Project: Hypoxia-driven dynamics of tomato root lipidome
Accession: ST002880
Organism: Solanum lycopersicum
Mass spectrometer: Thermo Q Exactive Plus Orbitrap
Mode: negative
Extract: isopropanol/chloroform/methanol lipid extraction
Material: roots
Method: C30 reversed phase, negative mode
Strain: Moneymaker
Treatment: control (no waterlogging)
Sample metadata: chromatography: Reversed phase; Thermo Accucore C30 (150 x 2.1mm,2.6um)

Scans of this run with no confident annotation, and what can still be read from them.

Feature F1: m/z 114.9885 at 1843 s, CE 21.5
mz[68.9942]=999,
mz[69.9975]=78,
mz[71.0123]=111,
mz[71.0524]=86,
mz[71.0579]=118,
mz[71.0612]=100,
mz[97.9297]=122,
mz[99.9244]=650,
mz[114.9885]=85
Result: Reads as inorganic or metal-containing ion. This scan alone may not settle the call. The spectrum may be mixed.

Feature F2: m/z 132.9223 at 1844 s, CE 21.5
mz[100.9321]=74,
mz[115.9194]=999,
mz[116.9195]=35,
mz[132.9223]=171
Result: Reads as inorganic or metal-containing ion. This scan alone may not settle the call.

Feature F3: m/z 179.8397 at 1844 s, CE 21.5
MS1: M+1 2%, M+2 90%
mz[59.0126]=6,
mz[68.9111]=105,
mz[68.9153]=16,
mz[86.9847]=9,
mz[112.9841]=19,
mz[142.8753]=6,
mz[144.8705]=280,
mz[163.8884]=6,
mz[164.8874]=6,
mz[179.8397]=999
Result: Reads as inorganic or metal-containing ion.

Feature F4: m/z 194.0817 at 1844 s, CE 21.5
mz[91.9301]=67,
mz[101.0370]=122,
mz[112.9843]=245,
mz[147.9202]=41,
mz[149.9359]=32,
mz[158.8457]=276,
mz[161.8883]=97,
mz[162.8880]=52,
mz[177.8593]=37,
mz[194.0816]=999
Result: Reads as inorganic or metal-containing ion. This scan alone may not settle the call. The spectrum may be mixed.

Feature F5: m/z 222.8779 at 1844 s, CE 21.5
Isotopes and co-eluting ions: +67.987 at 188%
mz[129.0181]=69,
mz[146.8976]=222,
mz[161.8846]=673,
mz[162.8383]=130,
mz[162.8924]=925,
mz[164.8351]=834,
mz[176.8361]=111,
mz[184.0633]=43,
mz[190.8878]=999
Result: Reads as inorganic or metal-containing ion.

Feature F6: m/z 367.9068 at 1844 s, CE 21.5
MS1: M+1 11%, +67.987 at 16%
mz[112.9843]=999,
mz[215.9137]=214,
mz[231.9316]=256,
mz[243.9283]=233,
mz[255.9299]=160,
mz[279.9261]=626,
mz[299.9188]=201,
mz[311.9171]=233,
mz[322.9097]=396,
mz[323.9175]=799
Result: Reads as inorganic or metal-containing ion.

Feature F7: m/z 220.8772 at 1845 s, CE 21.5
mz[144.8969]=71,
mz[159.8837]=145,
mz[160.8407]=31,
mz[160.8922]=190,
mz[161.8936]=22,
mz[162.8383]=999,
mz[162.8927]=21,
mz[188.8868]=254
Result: Reads as inorganic or metal-containing ion. The spectrum may be mixed.

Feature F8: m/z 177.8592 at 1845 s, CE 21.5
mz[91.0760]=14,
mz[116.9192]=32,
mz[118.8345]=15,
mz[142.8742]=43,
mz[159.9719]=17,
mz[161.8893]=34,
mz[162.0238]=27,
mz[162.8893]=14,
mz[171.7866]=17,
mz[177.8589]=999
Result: Reads as inorganic or metal-containing ion.
